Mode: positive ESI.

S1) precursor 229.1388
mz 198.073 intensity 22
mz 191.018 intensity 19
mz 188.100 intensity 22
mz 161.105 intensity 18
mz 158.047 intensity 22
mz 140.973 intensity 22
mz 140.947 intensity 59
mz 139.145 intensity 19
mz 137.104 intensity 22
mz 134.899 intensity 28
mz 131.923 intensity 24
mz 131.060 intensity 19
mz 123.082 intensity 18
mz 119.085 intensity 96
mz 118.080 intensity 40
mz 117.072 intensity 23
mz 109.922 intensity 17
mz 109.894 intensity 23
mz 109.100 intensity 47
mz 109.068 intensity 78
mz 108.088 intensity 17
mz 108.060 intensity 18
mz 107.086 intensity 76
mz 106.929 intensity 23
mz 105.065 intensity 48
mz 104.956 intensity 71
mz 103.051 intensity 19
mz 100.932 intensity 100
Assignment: By mass alone: 107.086 C8H11+. No formula scored well. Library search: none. Retention 12.9 min.

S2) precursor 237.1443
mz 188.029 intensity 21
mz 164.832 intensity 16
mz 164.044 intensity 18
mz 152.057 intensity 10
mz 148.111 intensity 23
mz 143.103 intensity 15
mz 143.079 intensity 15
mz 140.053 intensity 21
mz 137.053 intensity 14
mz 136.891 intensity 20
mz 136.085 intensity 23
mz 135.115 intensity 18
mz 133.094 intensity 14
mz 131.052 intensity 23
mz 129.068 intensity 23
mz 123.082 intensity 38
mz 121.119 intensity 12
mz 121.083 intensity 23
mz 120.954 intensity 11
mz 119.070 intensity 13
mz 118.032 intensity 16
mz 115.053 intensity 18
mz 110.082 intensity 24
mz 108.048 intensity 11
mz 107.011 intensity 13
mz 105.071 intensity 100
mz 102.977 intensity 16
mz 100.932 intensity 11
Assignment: By mass alone: 119.070 C5H11O3+. No formula scored well. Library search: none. Retention 12.9 min.

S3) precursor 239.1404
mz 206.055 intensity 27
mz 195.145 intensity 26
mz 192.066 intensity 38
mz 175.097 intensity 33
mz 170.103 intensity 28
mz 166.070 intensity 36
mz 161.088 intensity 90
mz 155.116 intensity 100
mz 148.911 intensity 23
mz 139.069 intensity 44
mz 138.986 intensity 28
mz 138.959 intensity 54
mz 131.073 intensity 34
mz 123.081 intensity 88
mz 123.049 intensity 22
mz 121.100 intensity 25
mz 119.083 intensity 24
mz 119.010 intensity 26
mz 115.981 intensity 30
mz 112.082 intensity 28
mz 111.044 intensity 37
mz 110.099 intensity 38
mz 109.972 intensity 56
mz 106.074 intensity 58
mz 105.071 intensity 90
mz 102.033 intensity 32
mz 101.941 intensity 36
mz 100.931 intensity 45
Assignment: Mass differences fit C5H7NO3 to 110.099. By mass alone: 111.044 C6H7O2+. No formula scored well. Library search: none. Retention 13.1 min.

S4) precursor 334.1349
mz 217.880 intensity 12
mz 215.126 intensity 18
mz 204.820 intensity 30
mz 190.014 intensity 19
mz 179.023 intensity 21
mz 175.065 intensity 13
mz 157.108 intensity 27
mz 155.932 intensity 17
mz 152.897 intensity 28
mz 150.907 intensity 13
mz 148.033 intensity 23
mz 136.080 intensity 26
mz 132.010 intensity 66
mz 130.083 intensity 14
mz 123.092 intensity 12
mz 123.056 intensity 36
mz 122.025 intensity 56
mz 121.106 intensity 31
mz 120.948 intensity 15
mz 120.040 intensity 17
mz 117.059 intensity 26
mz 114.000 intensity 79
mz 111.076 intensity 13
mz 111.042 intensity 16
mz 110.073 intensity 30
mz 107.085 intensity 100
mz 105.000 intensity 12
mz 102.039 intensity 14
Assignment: By mass alone: 157.108 C6H13N4O+. No formula scored well. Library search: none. Retention 13.6 min.

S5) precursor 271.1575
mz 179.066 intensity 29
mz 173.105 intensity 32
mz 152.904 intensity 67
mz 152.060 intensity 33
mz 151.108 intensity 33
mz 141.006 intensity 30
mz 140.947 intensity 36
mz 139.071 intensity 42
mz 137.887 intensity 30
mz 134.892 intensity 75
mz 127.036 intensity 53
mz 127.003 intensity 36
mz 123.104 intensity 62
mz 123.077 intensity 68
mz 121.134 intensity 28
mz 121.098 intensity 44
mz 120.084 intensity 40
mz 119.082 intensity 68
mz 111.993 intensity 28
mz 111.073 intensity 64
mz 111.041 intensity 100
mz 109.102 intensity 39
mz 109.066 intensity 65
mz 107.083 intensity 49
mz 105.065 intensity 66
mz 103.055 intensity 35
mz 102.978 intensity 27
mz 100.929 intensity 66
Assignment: By mass alone: 109.102 C8H13+. No formula scored well. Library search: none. Retention 14.2 min.

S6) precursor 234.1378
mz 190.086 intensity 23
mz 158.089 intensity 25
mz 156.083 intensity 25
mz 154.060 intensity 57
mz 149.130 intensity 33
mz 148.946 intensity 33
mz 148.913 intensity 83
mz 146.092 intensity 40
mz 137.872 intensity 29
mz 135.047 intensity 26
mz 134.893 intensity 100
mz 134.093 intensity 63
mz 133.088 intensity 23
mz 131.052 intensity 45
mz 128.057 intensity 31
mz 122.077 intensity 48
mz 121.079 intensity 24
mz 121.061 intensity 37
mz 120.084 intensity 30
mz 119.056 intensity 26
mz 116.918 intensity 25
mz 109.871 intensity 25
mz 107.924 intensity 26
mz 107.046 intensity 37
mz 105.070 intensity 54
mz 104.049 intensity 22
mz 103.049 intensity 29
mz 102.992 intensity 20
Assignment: No formula scored well. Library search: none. Retention 14.3 min.

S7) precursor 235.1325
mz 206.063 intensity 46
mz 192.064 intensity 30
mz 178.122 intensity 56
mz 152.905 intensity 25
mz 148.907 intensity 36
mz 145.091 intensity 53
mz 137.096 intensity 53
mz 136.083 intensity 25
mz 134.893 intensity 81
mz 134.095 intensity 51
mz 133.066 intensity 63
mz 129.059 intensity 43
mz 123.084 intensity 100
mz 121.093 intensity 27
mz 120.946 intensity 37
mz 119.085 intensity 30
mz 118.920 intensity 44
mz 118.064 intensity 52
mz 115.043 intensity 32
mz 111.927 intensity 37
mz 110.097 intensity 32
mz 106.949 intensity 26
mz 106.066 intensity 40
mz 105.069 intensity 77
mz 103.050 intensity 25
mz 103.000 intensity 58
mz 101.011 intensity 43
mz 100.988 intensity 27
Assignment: By mass alone: 137.096 C9H13O+, 119.085 C9H11+. No formula scored well. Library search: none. Retention 14.6 min.

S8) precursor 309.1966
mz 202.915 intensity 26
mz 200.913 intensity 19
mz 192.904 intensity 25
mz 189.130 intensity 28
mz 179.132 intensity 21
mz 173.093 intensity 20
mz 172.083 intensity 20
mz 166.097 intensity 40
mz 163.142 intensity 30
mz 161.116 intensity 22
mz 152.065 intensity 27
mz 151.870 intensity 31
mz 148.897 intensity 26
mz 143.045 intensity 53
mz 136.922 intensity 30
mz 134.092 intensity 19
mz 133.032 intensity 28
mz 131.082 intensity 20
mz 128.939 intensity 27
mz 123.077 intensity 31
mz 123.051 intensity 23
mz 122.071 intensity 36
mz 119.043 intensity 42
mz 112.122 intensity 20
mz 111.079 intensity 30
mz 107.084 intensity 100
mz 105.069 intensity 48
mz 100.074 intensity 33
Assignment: By mass alone: 131.082 C5H11N2O2+. No formula scored well. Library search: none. Retention 14.6 min.

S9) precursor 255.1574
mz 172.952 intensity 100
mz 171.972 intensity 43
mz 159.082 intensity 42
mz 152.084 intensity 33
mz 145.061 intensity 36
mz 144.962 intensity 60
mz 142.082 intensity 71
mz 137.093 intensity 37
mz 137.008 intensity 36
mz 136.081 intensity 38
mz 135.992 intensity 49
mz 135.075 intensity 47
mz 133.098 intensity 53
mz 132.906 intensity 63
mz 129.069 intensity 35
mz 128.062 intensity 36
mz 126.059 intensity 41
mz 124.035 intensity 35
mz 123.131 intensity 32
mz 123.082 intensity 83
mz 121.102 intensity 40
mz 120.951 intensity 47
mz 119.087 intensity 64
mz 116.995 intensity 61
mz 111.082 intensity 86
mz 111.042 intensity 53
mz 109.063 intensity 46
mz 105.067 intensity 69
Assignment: No formula scored well. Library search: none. Retention 14.7 min.

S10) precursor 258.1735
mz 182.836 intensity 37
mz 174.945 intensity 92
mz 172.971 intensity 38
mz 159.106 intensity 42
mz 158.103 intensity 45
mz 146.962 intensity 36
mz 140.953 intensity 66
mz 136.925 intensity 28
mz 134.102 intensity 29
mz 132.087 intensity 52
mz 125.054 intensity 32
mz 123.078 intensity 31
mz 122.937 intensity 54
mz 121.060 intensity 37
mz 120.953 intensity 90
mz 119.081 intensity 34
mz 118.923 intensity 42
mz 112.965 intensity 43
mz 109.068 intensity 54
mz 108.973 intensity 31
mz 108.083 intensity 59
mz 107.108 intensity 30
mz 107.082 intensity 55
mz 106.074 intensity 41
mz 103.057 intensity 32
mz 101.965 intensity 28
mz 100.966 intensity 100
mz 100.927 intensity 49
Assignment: No formula scored well. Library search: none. Retention 14.8 min.

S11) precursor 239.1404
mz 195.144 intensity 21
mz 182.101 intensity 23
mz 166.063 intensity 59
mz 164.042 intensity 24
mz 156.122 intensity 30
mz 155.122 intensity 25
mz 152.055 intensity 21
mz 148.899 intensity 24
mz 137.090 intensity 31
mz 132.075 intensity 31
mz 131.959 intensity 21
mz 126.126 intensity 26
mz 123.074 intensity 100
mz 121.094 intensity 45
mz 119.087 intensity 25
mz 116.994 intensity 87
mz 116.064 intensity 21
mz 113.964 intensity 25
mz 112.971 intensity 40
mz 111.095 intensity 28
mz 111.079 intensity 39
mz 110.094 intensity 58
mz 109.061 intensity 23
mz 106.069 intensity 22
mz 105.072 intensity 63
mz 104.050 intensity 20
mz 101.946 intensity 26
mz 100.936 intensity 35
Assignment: By mass alone: 104.050 C7H6N+. No formula scored well. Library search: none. Retention 14.9 min.

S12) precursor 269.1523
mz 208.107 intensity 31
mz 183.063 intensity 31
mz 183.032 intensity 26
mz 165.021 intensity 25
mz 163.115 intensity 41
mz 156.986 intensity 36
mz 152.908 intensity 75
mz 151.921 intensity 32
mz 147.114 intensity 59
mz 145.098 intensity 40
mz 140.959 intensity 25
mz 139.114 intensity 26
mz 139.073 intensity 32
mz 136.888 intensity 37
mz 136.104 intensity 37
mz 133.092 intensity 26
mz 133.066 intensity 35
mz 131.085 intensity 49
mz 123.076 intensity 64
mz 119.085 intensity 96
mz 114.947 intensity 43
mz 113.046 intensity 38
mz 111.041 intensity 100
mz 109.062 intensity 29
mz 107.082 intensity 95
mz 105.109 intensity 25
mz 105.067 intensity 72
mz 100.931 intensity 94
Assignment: By mass alone: 119.085 C9H11+, 107.082 C3H11N2O2+. No formula scored well. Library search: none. Retention 15.0 min.

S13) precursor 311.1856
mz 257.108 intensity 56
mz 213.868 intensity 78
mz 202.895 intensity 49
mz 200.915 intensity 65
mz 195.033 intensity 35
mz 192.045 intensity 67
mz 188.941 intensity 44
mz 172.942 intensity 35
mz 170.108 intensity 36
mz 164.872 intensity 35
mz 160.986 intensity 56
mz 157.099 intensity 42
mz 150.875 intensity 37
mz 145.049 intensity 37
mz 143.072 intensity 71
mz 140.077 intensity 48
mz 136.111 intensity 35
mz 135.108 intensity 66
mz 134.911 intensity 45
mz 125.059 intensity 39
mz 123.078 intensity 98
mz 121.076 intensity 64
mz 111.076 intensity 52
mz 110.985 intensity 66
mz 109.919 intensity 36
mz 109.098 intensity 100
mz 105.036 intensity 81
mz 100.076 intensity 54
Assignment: Tentative composition C17H27O5+. This spectrum alone may not be enough to confirm it. Some main peaks are unassigned, so the spectrum may be mixed. Retention 15.8 min.

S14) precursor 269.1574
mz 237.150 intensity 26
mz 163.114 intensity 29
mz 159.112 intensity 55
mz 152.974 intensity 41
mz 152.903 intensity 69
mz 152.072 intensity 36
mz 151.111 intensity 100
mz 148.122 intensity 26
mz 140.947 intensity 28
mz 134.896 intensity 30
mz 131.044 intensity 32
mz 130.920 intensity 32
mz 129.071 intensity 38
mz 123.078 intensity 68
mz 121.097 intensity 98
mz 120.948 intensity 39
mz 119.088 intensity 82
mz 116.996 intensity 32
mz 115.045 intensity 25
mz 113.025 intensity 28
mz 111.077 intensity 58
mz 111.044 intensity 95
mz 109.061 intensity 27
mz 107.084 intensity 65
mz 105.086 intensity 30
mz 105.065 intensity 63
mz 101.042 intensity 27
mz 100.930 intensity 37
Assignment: By mass alone: 121.097 C4H13N2O2+, 111.044 C6H7O2+. No formula scored well. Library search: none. Retention 15.9 min.

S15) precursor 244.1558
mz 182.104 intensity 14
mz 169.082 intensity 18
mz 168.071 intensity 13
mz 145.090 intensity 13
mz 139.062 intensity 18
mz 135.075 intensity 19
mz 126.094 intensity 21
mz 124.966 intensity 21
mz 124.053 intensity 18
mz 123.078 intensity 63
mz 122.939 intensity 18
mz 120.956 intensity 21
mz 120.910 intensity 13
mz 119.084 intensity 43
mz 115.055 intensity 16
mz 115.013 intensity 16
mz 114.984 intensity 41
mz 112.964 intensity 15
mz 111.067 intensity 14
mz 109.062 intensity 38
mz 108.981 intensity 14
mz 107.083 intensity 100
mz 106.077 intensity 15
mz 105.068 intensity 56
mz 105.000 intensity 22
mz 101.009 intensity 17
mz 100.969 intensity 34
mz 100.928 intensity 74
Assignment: By mass alone: 111.067 C4H7N4+. No formula scored well. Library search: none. Retention 16.1 min.

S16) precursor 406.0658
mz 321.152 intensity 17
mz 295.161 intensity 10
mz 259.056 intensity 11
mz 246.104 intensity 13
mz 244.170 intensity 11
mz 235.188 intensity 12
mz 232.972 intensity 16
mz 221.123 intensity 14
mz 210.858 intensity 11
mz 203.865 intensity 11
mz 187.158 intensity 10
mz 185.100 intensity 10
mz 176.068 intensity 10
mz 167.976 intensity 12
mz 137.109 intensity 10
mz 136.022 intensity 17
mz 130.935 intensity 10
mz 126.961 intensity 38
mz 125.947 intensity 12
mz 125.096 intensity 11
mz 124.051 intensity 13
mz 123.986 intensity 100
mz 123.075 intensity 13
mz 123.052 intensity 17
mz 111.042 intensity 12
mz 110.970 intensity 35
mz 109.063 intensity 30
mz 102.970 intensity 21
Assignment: By mass alone: 125.096 C8H13O+, 124.051 C5H6N3O+. No formula scored well. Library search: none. Retention 16.2 min.

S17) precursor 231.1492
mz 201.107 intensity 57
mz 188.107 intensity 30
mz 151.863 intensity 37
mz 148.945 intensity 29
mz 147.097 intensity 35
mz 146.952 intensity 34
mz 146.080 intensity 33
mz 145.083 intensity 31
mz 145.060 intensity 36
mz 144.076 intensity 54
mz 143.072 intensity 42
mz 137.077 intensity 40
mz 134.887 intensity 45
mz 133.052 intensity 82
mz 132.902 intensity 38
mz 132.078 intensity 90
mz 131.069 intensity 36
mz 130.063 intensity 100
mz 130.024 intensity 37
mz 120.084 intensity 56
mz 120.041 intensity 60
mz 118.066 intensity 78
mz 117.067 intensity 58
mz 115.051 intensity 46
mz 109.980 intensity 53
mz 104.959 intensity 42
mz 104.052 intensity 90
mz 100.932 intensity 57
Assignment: Tentative composition C14H19N2O+. Some main peaks are unassigned, so the spectrum may be mixed. Retention 16.6 min.

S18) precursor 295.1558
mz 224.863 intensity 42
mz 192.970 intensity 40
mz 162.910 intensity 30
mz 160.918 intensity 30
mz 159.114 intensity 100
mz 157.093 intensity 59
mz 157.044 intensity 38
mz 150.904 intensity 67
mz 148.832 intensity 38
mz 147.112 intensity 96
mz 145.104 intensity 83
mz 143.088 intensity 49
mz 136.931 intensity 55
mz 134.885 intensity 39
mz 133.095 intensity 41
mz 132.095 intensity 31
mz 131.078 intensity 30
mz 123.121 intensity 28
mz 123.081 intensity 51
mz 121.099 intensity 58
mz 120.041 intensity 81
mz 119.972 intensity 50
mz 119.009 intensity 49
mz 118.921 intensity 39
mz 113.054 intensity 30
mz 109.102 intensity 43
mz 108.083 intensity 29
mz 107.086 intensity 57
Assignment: By mass alone: 107.086 C8H11+. No formula scored well. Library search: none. Retention 16.8 min.

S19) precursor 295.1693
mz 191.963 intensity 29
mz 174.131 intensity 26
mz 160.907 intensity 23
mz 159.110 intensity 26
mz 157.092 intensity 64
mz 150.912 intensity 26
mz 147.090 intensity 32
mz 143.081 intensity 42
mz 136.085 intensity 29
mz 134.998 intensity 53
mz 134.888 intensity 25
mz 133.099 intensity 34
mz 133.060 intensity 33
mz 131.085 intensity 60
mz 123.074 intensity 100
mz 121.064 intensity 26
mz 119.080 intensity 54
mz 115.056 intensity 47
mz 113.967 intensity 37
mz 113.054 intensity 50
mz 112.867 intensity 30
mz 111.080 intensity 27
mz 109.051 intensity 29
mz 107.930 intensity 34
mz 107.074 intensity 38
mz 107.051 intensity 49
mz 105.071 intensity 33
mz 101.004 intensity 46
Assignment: Tentative composition C20H23O2+. Some main peaks are unassigned, so the spectrum may be mixed. Retention 16.9 min.

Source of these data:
Mass spectrometer: 6530 QTOF/MS
Run type: blank
Study: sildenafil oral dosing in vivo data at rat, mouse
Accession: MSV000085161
